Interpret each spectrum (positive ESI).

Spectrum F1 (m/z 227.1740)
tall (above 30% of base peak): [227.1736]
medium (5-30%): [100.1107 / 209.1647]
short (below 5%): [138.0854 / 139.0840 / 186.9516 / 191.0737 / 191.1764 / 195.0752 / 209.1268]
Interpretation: Likely formula C12H22N2O2 ([M+H]+, ion C12H23N2O2+). A better scan would help confirm this. RT 1.1 min.
Candidates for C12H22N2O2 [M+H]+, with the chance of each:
1,8-diazacyclotetradecane-2,7-dione, O=C1CCCCC(=O)NCCCCCCN1 0.35
not listed 0.65
Peaks:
m/z 100.1107 C6H14N+ (loss of C6H9NO2)
m/z 227.1736 precursor

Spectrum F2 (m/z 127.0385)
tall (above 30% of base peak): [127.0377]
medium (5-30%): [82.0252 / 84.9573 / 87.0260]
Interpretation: Tentative composition C6H7O3+. A better scan would help confirm this. RT 0.5 min.

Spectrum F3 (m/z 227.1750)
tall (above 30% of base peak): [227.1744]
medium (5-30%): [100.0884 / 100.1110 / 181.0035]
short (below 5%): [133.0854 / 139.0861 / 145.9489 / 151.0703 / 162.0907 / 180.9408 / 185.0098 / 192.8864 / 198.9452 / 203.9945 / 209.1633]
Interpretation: Ion formula C12H23N2O2+; adduct and structure open. RT 1.0 min.

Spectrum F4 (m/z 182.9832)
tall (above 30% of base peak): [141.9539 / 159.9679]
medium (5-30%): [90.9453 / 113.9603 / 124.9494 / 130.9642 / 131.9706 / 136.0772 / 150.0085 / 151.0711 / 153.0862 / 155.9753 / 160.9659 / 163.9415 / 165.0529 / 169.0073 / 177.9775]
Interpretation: Reads as inorganic or metal-containing ion. RT 0.5 min.

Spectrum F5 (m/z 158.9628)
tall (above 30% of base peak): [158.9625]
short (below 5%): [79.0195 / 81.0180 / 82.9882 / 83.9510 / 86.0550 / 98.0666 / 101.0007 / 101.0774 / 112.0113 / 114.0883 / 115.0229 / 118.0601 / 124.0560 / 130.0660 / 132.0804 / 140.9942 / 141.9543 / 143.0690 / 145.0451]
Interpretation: Not annotated. RT 0.3 min.

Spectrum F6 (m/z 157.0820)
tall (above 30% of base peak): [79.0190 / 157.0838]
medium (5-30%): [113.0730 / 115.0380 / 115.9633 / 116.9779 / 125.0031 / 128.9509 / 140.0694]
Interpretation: Unknown. RT 1.0 min.

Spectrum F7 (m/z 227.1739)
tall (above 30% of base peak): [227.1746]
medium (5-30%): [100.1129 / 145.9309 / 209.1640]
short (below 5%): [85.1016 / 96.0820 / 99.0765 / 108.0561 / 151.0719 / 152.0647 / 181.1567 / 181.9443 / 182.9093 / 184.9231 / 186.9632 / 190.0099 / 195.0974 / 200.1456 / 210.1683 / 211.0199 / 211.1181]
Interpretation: Ion formula C12H23N2O2+; adduct and structure open. A better scan would help confirm this. RT 1.0 min.

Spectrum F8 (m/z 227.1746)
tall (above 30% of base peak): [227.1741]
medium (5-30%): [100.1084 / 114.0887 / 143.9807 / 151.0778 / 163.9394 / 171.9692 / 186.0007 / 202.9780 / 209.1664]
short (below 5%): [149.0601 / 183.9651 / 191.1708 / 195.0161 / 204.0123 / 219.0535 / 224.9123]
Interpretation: Ion formula C12H23N2O2+; adduct and structure open. A better scan would help confirm this. RT 1.0 min.

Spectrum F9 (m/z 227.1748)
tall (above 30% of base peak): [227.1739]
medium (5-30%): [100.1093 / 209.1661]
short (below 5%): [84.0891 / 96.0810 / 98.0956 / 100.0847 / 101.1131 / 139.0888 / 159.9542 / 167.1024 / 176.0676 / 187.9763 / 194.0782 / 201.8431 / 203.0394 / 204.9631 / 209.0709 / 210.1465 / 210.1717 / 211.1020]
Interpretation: Ion formula C12H23N2O2+; adduct and structure open. A better scan would help confirm this. RT 1.2 min.

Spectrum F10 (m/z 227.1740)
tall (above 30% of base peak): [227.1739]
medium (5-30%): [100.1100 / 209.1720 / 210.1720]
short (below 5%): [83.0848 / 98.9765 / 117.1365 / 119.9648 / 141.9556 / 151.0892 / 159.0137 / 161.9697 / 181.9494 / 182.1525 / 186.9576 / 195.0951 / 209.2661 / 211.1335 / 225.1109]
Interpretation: Ion formula C12H23N2O2+; adduct and structure open. A better scan would help confirm this. RT 1.1 min.

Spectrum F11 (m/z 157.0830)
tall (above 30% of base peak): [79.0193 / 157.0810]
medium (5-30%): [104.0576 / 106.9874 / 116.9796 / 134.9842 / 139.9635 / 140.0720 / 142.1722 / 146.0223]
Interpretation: Tentative composition C6H14NaO3+. RT 0.8 min.

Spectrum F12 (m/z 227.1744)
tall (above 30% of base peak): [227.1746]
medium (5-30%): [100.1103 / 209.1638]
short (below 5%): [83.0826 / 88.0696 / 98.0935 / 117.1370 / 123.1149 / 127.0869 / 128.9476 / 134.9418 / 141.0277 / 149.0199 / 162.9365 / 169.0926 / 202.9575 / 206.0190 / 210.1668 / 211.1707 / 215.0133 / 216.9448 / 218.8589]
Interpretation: Ion formula C12H23N2O2+; adduct and structure open. A better scan would help confirm this. RT 1.1 min.

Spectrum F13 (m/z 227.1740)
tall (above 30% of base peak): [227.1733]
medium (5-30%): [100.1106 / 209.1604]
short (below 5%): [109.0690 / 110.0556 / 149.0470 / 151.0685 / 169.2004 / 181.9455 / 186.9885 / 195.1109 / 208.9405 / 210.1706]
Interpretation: Ion formula C12H23N2O2+; adduct and structure open. A better scan would help confirm this. RT 1.0 min.

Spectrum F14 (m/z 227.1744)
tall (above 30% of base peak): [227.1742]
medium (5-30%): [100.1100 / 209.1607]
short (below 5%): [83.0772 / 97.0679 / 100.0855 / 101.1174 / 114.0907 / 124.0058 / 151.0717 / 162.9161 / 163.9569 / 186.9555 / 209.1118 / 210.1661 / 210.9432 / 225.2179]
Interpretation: Ion formula C12H23N2O2+; adduct and structure open. A better scan would help confirm this. RT 1.2 min.

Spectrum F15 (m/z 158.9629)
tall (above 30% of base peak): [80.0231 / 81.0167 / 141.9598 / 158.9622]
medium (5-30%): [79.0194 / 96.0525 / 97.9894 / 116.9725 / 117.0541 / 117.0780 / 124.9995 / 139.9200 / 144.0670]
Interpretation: No confident match or formula. RT 0.4 min.

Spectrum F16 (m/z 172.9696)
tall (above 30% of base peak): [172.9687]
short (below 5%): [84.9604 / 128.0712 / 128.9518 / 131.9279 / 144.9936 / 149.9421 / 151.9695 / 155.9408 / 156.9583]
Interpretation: Reads as inorganic or metal-containing ion. RT 0.6 min.

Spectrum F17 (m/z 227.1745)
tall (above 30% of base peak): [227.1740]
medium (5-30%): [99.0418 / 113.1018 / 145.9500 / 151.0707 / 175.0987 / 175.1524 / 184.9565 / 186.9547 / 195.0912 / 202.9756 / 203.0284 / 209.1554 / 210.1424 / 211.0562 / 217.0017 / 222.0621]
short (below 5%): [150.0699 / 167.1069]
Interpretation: Tentative composition C12H23N2O2+. A better scan would help confirm this. RT 0.8 min.

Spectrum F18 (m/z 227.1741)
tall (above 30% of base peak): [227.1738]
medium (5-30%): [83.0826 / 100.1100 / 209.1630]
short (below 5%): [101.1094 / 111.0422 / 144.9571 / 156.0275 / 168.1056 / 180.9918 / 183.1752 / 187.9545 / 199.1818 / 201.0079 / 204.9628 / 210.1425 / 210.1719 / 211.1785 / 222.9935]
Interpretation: Ion formula C12H23N2O2+; adduct and structure open. A better scan would help confirm this. RT 1.1 min.

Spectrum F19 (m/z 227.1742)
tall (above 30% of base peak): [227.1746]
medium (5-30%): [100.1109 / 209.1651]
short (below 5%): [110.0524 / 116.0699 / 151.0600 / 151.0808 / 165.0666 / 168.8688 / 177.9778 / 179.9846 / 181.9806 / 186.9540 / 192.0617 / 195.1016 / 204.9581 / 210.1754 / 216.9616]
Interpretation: Likely formula C12H22N2O2 ([M+H]+, ion C12H23N2O2+). A better scan would help confirm this. RT 1.2 min.
Candidates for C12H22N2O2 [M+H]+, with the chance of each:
1,8-diazacyclotetradecane-2,7-dione, O=C1CCCCC(=O)NCCCCCCN1 0.13
not listed 0.87
Peaks:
m/z 100.1109 C6H14N+ (loss of C6H9NO2)
m/z 116.0699 C5H10NO2+ (loss of C7H13N)
m/z 227.1746 precursor

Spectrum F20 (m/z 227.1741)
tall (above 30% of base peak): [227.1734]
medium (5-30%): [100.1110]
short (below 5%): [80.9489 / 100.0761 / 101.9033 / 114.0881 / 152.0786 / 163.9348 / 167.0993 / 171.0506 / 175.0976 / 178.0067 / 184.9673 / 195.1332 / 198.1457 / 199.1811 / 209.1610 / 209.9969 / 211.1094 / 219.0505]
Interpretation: Likely formula C12H22N2O2 ([M+H]+, ion C12H23N2O2+). A better scan would help confirm this. RT 1.2 min.
Candidates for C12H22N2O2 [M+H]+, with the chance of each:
1,8-diazacyclotetradecane-2,7-dione, O=C1CCCCC(=O)NCCCCCCN1 0.31
not listed 0.69
Peaks:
m/z 100.1110 C6H14N+ (loss of C6H9NO2)
m/z 227.1734 precursor

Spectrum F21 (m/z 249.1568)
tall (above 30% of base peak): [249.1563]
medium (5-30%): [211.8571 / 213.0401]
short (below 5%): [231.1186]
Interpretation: Ion formula C12H22N2NaO2+; adduct and structure open. Another ion of the same compound would help confirm this. RT 1.1 min.

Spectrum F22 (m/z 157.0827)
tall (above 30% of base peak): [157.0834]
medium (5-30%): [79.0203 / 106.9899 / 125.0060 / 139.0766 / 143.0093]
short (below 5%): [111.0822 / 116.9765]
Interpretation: Tentative composition C6H14NaO3+. This spectrum alone may not be enough to confirm it. RT 1.0 min.

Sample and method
Source given for the study: Sediment community
Instrument: maXis
Sample metadata: method: maXis; material: sediment extract
Data set: Standards and Controls Relating to Belizean Sediment Metabolome Analysis
Accession: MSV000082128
